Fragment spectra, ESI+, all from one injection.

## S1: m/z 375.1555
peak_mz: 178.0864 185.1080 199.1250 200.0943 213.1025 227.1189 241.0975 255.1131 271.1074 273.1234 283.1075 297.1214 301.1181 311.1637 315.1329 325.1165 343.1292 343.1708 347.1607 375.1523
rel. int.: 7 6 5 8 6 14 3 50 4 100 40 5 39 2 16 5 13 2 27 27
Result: C19H23N2O6+; most likely C19H22N2O6 as [M+H]+. No structure assigned. Retention time: 384 s.
Assigned peaks: 178.0864: C10H12NO2+; 185.1080: C12H13N2+; 213.1025: C13H13N2O+; 227.1189: C14H15N2O+; 255.1131: C15H15N2O2+; 271.1074: C15H15N2O3+; 273.1234: C15H17N2O3+; 283.1075: C16H15N2O3+ loss of C3H8O3; 301.1181: C16H17N2O4+ loss of C3H6O2; 343.1292: C18H19N2O5+ loss of CH4O; 347.1607: C18H23N2O5+ loss of CO; 375.1523: C19H23N2O6+ (precursor)

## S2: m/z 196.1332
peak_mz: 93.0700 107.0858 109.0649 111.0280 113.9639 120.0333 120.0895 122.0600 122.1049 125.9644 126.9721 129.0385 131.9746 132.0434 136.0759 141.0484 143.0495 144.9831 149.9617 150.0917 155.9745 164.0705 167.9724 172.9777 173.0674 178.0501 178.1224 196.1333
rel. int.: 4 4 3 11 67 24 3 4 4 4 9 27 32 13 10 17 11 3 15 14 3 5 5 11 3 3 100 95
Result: Ion formula probably C11H18NO2+. Retention time: 372 s.

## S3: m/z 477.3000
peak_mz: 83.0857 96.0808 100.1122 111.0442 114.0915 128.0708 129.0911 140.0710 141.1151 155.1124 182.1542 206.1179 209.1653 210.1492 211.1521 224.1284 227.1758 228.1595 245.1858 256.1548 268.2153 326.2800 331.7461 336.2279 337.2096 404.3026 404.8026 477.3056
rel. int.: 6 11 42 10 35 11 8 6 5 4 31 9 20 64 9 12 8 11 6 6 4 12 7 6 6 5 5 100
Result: By mass alone: 140.0710 C7H10NO2+, 129.0911 C7H13O2+, 128.0708 C6H10NO2+, 114.0915 C6H12NO+, 111.0442 C6H7O2+, 100.1122 C6H14N+, 96.0808 C6H10N+, 83.0857 C6H11+. Candidate ion formulas, none certain: C23H45N2O6S+ (score 0.30, explains 92%). Retention time: 386 s.

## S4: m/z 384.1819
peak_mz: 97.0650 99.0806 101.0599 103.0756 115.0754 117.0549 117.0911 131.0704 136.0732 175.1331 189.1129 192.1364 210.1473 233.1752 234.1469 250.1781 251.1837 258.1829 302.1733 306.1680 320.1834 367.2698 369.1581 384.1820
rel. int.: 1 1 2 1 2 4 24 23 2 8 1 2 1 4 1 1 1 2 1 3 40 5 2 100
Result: C17H31NNaO5S+; most likely C17H31NO5S as [M+Na]+. No structure assigned. Retention time: 371 s.
Assigned peaks: 101.0599: C5H9O2+; 115.0754: C6H11O2+; 117.0549: C5H9O3+; 117.0911: C6H13O2+; 131.0704: C6H11O3+; 136.0732: C6H11NNaO+; 175.1331: C9H19O3+; 192.1364: C10H19NNaO+; 233.1752: C12H25O4+; 258.1829: C15H25NNaO+; 306.1680: C15H25NNaO4+ loss of C2H6OS; 320.1834: C16H27NNaO4+ loss of CH4OS; 384.1820: C17H31NNaO5S+ (precursor)

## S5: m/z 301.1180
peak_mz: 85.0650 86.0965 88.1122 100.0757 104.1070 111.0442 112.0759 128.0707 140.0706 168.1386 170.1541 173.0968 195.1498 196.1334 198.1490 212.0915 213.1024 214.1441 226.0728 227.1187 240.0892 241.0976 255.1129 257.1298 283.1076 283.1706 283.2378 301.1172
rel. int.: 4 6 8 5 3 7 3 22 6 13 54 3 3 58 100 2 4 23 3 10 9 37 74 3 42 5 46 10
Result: Ion formula probably C16H17N2O4+. A better scan would help confirm this. Some main peaks are unassigned, so the spectrum may be mixed. Retention time: 359 s.

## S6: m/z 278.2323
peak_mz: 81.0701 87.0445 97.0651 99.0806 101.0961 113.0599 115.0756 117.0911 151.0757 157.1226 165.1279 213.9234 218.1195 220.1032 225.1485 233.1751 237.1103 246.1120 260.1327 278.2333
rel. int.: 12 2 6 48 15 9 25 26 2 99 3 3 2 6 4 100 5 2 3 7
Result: Neutral losses: C2H7N to 233.1751. By mass alone: 117.0911 C6H13O2+, 101.0961 C6H13O+. Candidate ion formulas, none certain: C14H32NO4+ (score 0.24, explains 67%). Retention time: 379 s.

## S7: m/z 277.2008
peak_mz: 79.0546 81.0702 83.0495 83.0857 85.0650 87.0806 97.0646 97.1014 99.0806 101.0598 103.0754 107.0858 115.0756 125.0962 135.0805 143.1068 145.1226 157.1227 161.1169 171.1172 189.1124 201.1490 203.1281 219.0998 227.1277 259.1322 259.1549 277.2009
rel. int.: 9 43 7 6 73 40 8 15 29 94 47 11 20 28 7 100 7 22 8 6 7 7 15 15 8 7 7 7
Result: Ion formula probably C14H29O5+. This ion alone may not settle the call. Retention time: 385 s.
Assigned peaks: 79.0546: C6H7+; 81.0702: C6H9+; 83.0495: C5H7O+; 83.0857: C6H11+; 85.0650: C5H9O+; 87.0806: C5H11O+; 97.0646: C6H9O+; 97.1014: C7H13+; 99.0806: C6H11O+; 101.0598: C5H9O2+; 103.0754: C5H11O2+; 107.0858: C8H11+; 115.0756: C6H11O2+; 125.0962: C8H13O+; 135.0805: C9H11O+; 143.1068: C8H15O2+; 145.1226: C8H17O2+; 157.1227: C9H17O2+; 161.1169: C8H17O3+; 189.1124: C9H17O4+ loss of C5H12O; 201.1490: C11H21O3+ loss of C3H8O2; 203.1281: C10H19O4+ loss of C4H10O; 277.2009: C14H29O5+ (precursor)

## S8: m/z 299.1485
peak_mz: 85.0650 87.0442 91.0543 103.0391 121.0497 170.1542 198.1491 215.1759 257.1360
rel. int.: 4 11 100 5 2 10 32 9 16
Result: Ion formula probably C15H23O6+. This ion alone may not settle the call. Retention time: 383 s.
Assigned peaks: 87.0442: C4H7O2+; 91.0543: C7H7+; 103.0391: C4H7O3+

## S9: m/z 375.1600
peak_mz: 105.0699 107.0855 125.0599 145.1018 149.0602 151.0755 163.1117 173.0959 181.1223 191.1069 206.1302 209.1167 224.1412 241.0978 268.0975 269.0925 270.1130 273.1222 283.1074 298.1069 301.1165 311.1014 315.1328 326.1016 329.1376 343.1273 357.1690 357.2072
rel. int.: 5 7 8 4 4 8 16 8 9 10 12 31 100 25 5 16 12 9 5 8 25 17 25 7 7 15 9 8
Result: By mass alone: 163.1117 C11H15O+, 125.0599 C7H9O2+, 107.0855 C8H11+. Retention time: 374 s.

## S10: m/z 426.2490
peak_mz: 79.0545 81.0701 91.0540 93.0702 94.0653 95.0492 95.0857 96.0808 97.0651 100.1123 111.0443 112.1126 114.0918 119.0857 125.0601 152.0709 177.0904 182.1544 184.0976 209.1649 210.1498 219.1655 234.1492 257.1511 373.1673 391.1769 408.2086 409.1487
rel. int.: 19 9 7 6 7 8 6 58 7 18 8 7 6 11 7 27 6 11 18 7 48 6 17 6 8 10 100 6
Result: Ion formula probably C22H36NO7+. A better scan would help confirm this. Retention time: 367 s.
Assigned peaks: 79.0545: C6H7+; 81.0701: C6H9+; 91.0540: C7H7+; 93.0702: C7H9+; 94.0653: C6H8N+; 95.0492: C6H7O+; 95.0857: C7H11+; 96.0808: C6H10N+; 97.0651: C6H9O+; 100.1123: C6H14N+; 111.0443: C6H7O2+; 112.1126: C7H14N+; 114.0918: C6H12NO+; 119.0857: C9H11+; 125.0601: C7H9O2+; 152.0709: C8H10NO2+; 177.0904: C11H13O2+; 182.1544: C11H20NO+; 184.0976: C9H14NO3+; 210.1498: C12H20NO2+; 234.1492: C14H20NO2+

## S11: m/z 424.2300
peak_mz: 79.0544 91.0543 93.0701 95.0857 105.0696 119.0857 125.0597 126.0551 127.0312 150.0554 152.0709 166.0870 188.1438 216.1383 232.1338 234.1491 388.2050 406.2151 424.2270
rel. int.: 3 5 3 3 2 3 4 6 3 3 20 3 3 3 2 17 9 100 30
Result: By mass alone: 152.0709 C8H10NO2+, 126.0551 C6H8NO2+, 91.0543 C7H7+. Retention time: 370 s.

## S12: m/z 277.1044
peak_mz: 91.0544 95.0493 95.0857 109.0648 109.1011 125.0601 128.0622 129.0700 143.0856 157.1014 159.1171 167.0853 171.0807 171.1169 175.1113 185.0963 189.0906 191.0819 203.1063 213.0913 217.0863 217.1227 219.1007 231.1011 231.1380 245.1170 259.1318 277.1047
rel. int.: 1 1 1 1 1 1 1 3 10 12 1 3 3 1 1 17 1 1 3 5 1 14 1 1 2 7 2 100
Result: Ion formula probably C13H18NaO5+. A better scan would help confirm this. Retention time: 370 s.
Assigned peaks: 91.0544: C7H7+; 95.0493: C6H7O+; 95.0857: C7H11+; 109.0648: C7H9O+; 109.1011: C8H13+; 125.0601: C7H9O2+; 129.0700: C10H9+; 143.0856: C11H11+; 157.1014: C12H13+; 159.1171: C12H15+; 171.0807: C12H11O+; 175.1113: C12H15O+; 185.0963: C13H13O+ loss of H5NaO4; 189.0906: C12H13O2+ loss of CH5NaO3; 203.1063: C13H15O2+ loss of H3NaO3; 217.0863: C13H13O3+ loss of H5NaO2; 277.1047: C13H18NaO5+ (precursor)

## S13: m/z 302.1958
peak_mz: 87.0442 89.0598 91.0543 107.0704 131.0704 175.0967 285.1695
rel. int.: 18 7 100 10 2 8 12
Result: [M+NH4]+ of C15H24O5, probably 2-[2-[2-(2-phenylmethoxyethoxy)ethoxy]ethoxy]ethanol, OCCOCCOCCOCCOCc1ccccc1. Retention time: 369 s.
Assigned peaks: 87.0442: C4H7O2+; 89.0598: C4H9O2+ (*CCOCCO); 91.0543: C7H7+ benzyl/tropylium; 107.0704: C4H11O3+ (*OCCOCCO); 175.0967: C8H15O4+; 285.1695: C15H25O5+ loss of NH3
Chance of each structure for C15H24O5 [M+NH4]+: 2-[2-[2-(2-phenylmethoxyethoxy)ethoxy]ethoxy]ethanol, OCCOCCOCCOCCOCc1ccccc1 (74%); not listed (26%)

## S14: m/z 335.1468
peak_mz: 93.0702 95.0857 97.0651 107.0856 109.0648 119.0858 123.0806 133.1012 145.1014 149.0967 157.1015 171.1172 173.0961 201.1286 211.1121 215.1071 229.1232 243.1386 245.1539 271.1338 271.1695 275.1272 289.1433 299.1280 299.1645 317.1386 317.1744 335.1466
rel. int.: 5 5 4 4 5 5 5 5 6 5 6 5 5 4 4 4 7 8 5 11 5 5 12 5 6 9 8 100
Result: Composition C16H24NaO6+; not identified further. This ion alone may not settle the call. Retention time: 372 s.
Assigned peaks: 93.0702: C7H9+; 95.0857: C7H11+; 97.0651: C6H9O+; 107.0856: C8H11+; 109.0648: C7H9O+; 119.0858: C9H11+; 123.0806: C8H11O+; 133.1012: C10H13+; 145.1014: C11H13+; 149.0967: C10H13O+; 157.1015: C12H13+; 171.1172: C13H15+; 173.0961: C12H13O+; 201.1286: C14H17O+; 211.1121: C15H15O+; 215.1071: C14H15O2+; 229.1232: C15H17O2+; 243.1386: C16H19O2+ loss of H5NaO4; 275.1272: C16H19O4+ loss of H5NaO2; 335.1466: C16H24NaO6+ (precursor)

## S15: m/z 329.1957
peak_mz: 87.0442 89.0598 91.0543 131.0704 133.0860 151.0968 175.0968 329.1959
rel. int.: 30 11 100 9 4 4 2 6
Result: Tentatively OCCOCCOCCOCCOCCOCc1ccccc1 (C17H28O6, [M+H]+). Retention time: 381 s.
Assigned peaks: 87.0442: C4H7O2+; 89.0598: C4H9O2+; 91.0543: C7H7+; 131.0704: C6H11O3+; 329.1959: C17H29O6+ (precursor)
Chance of each structure for C17H28O6 [M+H]+: OCCOCCOCCOCCOCCOCc1ccccc1 (62%); not listed (38%)

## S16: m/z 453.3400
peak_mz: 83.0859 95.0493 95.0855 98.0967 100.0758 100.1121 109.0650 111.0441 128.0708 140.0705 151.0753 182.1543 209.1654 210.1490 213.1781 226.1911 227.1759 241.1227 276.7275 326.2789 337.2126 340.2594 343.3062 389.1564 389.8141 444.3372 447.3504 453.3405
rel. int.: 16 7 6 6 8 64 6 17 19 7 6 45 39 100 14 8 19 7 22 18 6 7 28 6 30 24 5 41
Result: By mass alone: 140.0705 C7H10NO2+, 128.0708 C6H10NO2+, 111.0441 C6H7O2+, 109.0650 C7H9O+, 100.1121 C6H14N+, 100.0758 C5H10NO+, 98.0967 C6H12N+, 95.0855 C7H11+, 95.0493 C6H7O+, 83.0859 C6H11+. Retention time: 359 s.

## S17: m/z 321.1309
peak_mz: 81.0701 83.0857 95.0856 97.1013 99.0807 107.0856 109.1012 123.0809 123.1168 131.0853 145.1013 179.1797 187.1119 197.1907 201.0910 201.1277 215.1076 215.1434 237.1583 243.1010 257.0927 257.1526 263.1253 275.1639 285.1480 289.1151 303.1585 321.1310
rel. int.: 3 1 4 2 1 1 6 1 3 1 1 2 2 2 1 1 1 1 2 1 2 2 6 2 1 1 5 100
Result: C15H22NaO6+; most likely C15H22O6 as [M+Na]+. No structure assigned. Retention time: 384 s.
Assigned peaks: 81.0701: C6H9+; 83.0857: C6H11+; 95.0856: C7H11+; 97.1013: C7H13+; 99.0807: C6H11O+; 107.0856: C8H11+; 109.1012: C8H13+; 123.0809: C8H11O+; 123.1168: C9H15+; 131.0853: C10H11+; 145.1013: C11H13+; 187.1119: C13H15O+; 201.0910: C13H13O2+; 201.1277: C14H17O+; 215.1076: C14H15O2+; 243.1010: C15H15O3+ loss of H7NaO3; 263.1253: C13H20NaO4+ loss of C2H2O2; 321.1310: C15H22NaO6+ (precursor)

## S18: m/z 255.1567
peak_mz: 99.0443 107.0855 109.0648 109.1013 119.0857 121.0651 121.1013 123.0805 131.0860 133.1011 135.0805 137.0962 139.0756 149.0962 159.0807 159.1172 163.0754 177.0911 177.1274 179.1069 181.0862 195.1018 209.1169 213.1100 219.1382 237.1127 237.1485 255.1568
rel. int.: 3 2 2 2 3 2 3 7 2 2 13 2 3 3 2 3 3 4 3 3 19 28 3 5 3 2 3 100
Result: Ion formula probably C12H24NaO4+. This ion alone may not settle the call. Retention time: 387 s.

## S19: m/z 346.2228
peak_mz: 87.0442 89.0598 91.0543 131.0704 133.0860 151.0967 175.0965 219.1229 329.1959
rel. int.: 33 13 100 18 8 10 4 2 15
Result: Tentatively OCCOCCOCCOCCOCCOCc1ccccc1 (C17H28O6, [M+NH4]+). Retention time: 383 s.
Assigned peaks: 87.0442: C4H7O2+; 89.0598: C4H9O2+; 91.0543: C7H7+; 131.0704: C6H11O3+; 133.0860: C6H13O3+; 151.0967: C6H15O4+; 175.0965: C8H15O4+; 329.1959: C17H29O6+ loss of NH3
Chance of each structure for C17H28O6 [M+NH4]+: OCCOCCOCCOCCOCCOCc1ccccc1 (68%); not listed (32%)

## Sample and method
Organism: Pseudo-nitzschia subpacifica
Mass spectrometer: Q-Exactive
Preparation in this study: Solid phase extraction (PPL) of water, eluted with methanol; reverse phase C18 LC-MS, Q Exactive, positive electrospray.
Extract: filtered (DOM)
Material: culture dissolved organic matter
Dataset: Pseudonitzschia Metabolomes
Accession: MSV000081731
